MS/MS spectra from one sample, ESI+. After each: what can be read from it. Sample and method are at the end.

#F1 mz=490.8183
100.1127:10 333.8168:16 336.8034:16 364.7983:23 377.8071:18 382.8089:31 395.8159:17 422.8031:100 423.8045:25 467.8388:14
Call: Reads as inorganic or metal-containing ion. Retention 23 s.

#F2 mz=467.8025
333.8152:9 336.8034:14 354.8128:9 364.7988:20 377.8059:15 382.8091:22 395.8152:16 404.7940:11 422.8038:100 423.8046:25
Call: Reads as inorganic or metal-containing ion. Retention 22 s.

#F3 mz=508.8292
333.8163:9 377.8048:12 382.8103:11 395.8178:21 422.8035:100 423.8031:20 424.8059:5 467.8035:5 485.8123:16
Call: Reads as inorganic or metal-containing ion. Retention 1 s.

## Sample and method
Organism: Fusarium fujikuroi
Instrument: Q Exactive
Material: culture extract
Medium: low-nitrogen ICI medium (6 mM NH4NO3)
Treatment: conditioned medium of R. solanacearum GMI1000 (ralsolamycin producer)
Title: Fusarium
